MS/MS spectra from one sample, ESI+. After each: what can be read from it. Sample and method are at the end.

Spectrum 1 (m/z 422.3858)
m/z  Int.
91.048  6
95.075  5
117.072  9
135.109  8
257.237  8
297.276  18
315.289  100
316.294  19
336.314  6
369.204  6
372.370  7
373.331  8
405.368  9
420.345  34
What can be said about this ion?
Tentative composition C23H52NO5+. A better scan would help confirm this. Observed at 1952 s.

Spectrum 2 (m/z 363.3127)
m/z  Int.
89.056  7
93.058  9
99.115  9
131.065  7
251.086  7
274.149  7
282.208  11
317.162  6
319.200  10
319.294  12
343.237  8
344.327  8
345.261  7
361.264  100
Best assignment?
Composition C20H43O5+; not identified further. Another ion of the same compound would help confirm this. Some main peaks are unassigned, so the spectrum may be mixed. Observed at 1649 s.

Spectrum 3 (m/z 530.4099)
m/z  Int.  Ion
91.050  10
121.065  8  C8H9O+
271.156  24  C14H23O5+
287.231  11
291.231  100  C19H31O2+
292.233  21
293.182  11
305.246  9
311.184  49
312.183  11
331.263  17
437.322  12  C26H45O5+ (loss of C3H11NO2)
513.383  45  C29H53O7+ (loss of NH3)
514.381  11
What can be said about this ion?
Tentative composition C29H56NO7+. Confidence 0.78. Observed at 1690 s.

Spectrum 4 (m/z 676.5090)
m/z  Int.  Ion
291.232  25  C19H31O2+
292.238  6
313.201  8  C17H29O5+
317.240  6
335.255  7  C21H35O3+
399.238  16
525.382  29
526.379  11
583.424  6  C33H59O8+ (loss of C3H11NO2)
659.476  33  C36H67O10+ (loss of NH3)
660.481  13
661.472  7
663.456  6
676.504  100  C36H70NO10+ (precursor)
Identity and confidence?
Tentative composition C36H70NO10+. Confidence 0.73. Observed at 1720 s.

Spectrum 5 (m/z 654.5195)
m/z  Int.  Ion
111.111  5
268.153  3
309.271  5
311.294  100  C20H39O2+
312.308  17
313.311  4
385.218  4
443.357  3
459.300  4
608.390  5
637.497  20  C34H69O10+ (loss of NH3)
638.488  7  C33H68NO10+ (loss of CH4)
639.516  7
652.601  6
Identity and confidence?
[M+NH4]+ of C34H68O10; probably CCCCCCCCCCCCCCCCCC(=O)OCCOCCOCCOCCOCCOCCOCCOCCO or a near isomer. Confidence 0.71. Observed at 2009 s.
Candidates for C34H68O10 [M+NH4]+, with the chance of each: 71% CCCCCCCCCCCCCCCCCC(=O)OCCOCCOCCOCCOCCOCCOCCOCCO; 29% none of these

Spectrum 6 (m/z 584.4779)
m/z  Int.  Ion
283.177  6  C12H27O7+
285.277  25  C18H37O2+
327.197  5
329.307  14
330.313  5
371.228  47  C16H35O9+
372.234  8
523.409  6
567.449  100  C30H63O9+ (loss of NH3)
568.455  28
569.463  9
582.487  6
582.584  7
584.481  58
Which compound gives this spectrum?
[M+NH4]+ of C30H62O9; a weak lead is CCCCCCCCCCCCCCOCCOCCOCCOCCOCCOCCOCCOCCO or something close to it. Confidence 0.52. Observed at 1822 s.
Candidates for C30H62O9 [M+NH4]+, with the chance of each: 52% CCCCCCCCCCCCCCOCCOCCOCCOCCOCCOCCOCCOCCO; 48% none of these

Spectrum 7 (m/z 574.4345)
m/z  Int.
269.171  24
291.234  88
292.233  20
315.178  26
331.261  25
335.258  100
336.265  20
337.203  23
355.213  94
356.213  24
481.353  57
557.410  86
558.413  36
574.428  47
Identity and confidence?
Tentative composition C31H60NO8+. Observed at 1680 s.

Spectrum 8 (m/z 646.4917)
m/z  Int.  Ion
291.232  26  C19H31O2+
293.180  15
311.183  58
312.193  11
331.270  18
349.275  16  C22H37O3+
355.209  26
437.332  36
438.329  12
495.362  34
629.465  38  C35H65O9+ (loss of NH3)
630.458  22  C34H64NO9+ (loss of CH4)
644.576  12
646.497  100  C35H68NO9+ (precursor)
Which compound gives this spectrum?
Tentative composition C35H68NO9+. Confidence 0.63. Observed at 1792 s.

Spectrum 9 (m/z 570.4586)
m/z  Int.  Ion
133.087  5  C6H13O3+
283.170  5
291.227  11
327.197  6
335.254  14
337.207  5
355.217  10
371.227  100  C16H35O9+
372.234  21
373.230  4
481.353  8
553.434  20  C29H61O9+ (loss of NH3)
554.435  5
557.408  9
Which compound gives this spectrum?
C29H64NO9+; most likely C29H60O9 as [M+NH4]+. No structure assigned. Likely class: Organooxygen compounds. A better scan would help confirm this. Confidence 0.74. Observed at 1692 s.
Candidates for C29H60O9 [M+NH4]+, with the chance of each: 17% CCCCCCCCCCCCCOCCOCCOCCOCCOCCOCCOCCOCCO; 83% none of these

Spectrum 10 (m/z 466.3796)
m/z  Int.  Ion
95.078  2
255.231  100  C16H31O2+
256.235  21
270.314  5  C18H40N+
299.259  3
415.334  4
419.347  6
421.351  5  C23H49O6+ (loss of CH3NO)
423.365  3
433.352  2
449.347  6  C24H49O7+ (loss of NH3)
450.344  4
451.482  3
464.420  7
What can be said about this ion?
[M+NH4]+ of C24H48O7; a weak lead is CCCCCCCCCCCCCC(=O)OCCOCCOCCOCCOCCO or something close to it. Confidence 0.62. Observed at 1722 s.
Candidates for C24H48O7 [M+NH4]+, with the chance of each: 62% CCCCCCCCCCCCCC(=O)OCCOCCOCCOCCOCCO; 38% none of these

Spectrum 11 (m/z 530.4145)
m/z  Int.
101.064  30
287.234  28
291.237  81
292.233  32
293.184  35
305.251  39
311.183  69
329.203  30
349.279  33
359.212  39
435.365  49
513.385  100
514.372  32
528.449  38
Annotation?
Losses from the precursor: NH3 to 513.385. No formula scored well. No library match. Observed at 1683 s.

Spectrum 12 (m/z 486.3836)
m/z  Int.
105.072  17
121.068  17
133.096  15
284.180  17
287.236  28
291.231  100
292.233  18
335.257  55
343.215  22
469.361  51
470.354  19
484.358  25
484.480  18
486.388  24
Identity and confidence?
By mass alone: 133.096 C5H13N2O2+. No formula scored well. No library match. Observed at 1704 s.

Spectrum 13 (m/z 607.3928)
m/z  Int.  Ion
311.297  7
327.080  60
328.087  12
383.138  20  C22H24O4P+
384.144  6
439.200  10  C26H32O4P+
495.260  40
496.289  12
551.334  100  C34H48O4P+ (loss of C4H8)
552.345  21
553.344  8  C34H50O4P+ (loss of C4H6)
604.572  4
605.420  6
607.398  57  C38H56O4P+ (precursor)
Best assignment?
Tentative composition C38H56O4P+. Confidence 0.58. Observed at 1987 s.
Candidates for C38H55O4P [M+H]+, with the chance of each: 21% (2-tert-butylphenyl) bis(2,4-ditert-butylphenyl) phosphate, CC(C)(C)c1ccc(OP(=O)(Oc2ccccc2C(C)(C)C)Oc2ccc(C(C)(C)C)cc2C(C)(C)C)c(C(C)(C)C)c1; 79% none of these

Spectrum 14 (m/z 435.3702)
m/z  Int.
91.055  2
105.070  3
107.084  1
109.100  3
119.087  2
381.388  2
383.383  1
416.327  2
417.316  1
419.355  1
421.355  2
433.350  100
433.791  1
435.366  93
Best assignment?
Ranked ion formulas (unconfirmed): C24H51O6+, score 0.49. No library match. Observed at 1817 s.

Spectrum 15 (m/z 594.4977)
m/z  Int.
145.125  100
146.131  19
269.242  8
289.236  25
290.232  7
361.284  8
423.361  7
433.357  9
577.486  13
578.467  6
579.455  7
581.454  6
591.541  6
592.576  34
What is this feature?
Composition C32H68NO8+; not identified further. A better scan would help confirm this. Observed at 1911 s.

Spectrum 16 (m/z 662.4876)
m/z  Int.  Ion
283.257  4
291.230  15  C19H31O2+
317.254  6
335.263  17
336.269  4
357.236  5
443.279  11
529.381  6
569.409  25  C32H57O8+ (loss of C3H11NO2)
570.412  9
645.463  25  C35H65O10+ (loss of NH3)
646.462  18
660.533  4
662.486  100  C35H68NO10+ (precursor)
Which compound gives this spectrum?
Tentative composition C35H68NO10+. Confidence 0.82. Observed at 1658 s.

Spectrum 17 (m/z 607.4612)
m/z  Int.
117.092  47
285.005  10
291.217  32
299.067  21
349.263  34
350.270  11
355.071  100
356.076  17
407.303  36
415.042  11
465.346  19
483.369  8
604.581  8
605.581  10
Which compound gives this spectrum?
Likely siloxane background ion. A better scan would help confirm this. Confidence 0.92. Observed at 1854 s.

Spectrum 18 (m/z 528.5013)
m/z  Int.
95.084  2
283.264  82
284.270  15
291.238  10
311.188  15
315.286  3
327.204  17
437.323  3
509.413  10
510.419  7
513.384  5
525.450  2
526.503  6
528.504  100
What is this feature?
Ranked ion formulas (unconfirmed): C32H66NO4+, score 0.23. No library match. Observed at 1734 s.

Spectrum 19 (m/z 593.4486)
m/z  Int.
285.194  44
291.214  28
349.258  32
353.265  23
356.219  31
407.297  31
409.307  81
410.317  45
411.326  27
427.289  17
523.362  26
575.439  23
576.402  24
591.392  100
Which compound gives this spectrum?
Losses from the precursor: H2O to 575.439. No formula scored well. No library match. Observed at 1695 s.

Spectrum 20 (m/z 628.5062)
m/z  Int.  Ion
101.068  8
285.277  10  C18H37O2+
309.194  6
327.197  6
329.306  19  C20H41O3+
330.309  7
353.221  6
415.257  30  C18H39O10+
416.266  7
611.479  79  C32H67O10+ (loss of NH3)
612.483  38
613.478  10
626.561  10
628.506  100  C32H70NO10+ (precursor)
What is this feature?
Tentative composition C32H70NO10+. A better scan would help confirm this. Confidence 0.79. Observed at 1815 s.
Candidates for C32H66O10 [M+NH4]+, with the chance of each: 38% CCCCCCCCCCCCCCOCCOCCOCCOCCOCCOCCOCCOCCOCCO; 62% none of these

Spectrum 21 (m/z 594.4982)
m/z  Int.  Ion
295.293  5
325.297  4
327.198  29
339.324  10
340.324  6
383.357  12
384.356  4
489.405  5
533.436  6  C30H61O7+ (loss of C2H7NO)
577.473  100  C32H65O8+ (loss of NH3)
578.475  26
579.482  8
592.584  5
594.491  37  C32H68NO8+ (precursor)
Annotation?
[M+NH4]+ of C32H64O8; a weak lead is CCCCCCCCC=CCCCCCCCCOCCOCCOCCOCCOCCOCCOCCO or something close to it. Confidence 0.53. Observed at 1991 s.
Candidates for C32H64O8 [M+NH4]+, with the chance of each: 53% CCCCCCCCC=CCCCCCCCCOCCOCCOCCOCCOCCOCCOCCO; 47% none of these

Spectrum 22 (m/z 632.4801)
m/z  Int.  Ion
269.179  17
291.230  29  C19H31O2+
317.250  10  C21H33O2+
331.266  13  C22H35O2+
335.258  42  C21H35O3+
337.203  23  C19H29O5+
355.216  61
356.211  15
481.357  72
482.357  17
539.397  14  C31H55O7+ (loss of C3H11NO2)
615.452  59  C34H63O9+ (loss of NH3)
616.446  30  C33H62NO9+ (loss of CH4)
632.480  100  C34H66NO9+ (precursor)
What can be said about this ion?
Tentative composition C34H66NO9+. Confidence 0.59. Observed at 1740 s.

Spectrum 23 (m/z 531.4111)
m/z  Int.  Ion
105.002  100  C3H5O2S+
106.002  11
273.186  21
283.269  7
291.201  20  C15H31O3S+
325.302  7
345.208  78  C18H33O4S+
346.223  13
347.214  8
363.220  6  C18H35O5S+
485.386  9
513.403  6  C30H57O4S+ (loss of H2O)
528.519  14
529.438  44
Which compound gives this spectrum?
[M+H]+ of C30H58O5S; a weak lead is CCCCCCCCCCCCOC(=O)CCSCCC(=O)OCCCCCCC(O)CCCCC or something close to it. Confidence 0.58. Observed at 1799 s.
Candidates for C30H58O5S [M+H]+, with the chance of each: 30% Didodecyl 3,3'-sulphinylbispropionate, CCCCCCCCCCCCOC(=O)CC[S+]([O-])CCC(=O)OCCCCCCCCCCCC; 16% CCCCCCCCCCCCOC(=O)CCSCCC(=O)OCCCCCCC(O)CCCCC; 54% none of these

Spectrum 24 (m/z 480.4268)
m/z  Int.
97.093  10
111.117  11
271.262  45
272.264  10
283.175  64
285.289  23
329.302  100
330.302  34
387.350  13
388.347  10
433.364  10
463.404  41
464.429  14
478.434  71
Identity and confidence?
By mass alone: 111.117 C8H15+. No formula scored well. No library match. Observed at 1956 s.

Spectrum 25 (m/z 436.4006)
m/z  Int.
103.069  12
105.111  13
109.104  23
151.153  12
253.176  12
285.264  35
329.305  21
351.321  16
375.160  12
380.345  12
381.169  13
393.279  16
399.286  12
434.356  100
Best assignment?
Tentative composition C24H54NO5+. A better scan would help confirm this. Observed at 2028 s.

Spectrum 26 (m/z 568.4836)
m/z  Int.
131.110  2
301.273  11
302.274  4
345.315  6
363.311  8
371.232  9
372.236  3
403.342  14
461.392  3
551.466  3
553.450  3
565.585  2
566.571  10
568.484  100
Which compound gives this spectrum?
Tentative composition C30H66NO8+. A better scan would help confirm this. Observed at 1967 s.

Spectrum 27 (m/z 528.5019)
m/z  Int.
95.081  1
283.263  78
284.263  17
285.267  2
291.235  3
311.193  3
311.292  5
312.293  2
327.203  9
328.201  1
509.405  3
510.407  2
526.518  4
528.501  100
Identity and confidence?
Ranked ion formulas (unconfirmed): C32H66NO4+, score 0.50. If C32H66NO4+: assigned ions: 311.292 C20H39O2+, 283.263 C18H35O2+. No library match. Observed at 1740 s.

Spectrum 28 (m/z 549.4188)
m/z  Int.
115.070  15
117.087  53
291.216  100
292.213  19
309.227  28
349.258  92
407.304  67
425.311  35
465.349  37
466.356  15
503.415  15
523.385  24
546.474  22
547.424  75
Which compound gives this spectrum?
Losses from the precursor: CH2O2 to 503.415. No formula scored well. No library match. Observed at 1738 s.

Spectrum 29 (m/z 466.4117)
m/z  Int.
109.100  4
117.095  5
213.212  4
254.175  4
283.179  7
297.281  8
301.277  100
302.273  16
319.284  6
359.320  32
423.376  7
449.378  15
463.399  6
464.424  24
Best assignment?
Tentative composition C25H56NO6+. A better scan would help confirm this. Some main peaks are unassigned, so the spectrum may be mixed. Observed at 1937 s.

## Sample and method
Organism or sample type: Micromonospora aurantiaca
MS platform: micrOTOF-Q II
Preparation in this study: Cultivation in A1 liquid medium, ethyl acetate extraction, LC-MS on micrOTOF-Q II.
Sample metadata: extract: ethyl acetate; material: culture extract; medium: A1 liquid medium
Data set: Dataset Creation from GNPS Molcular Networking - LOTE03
Tags: Marine, Bacteria
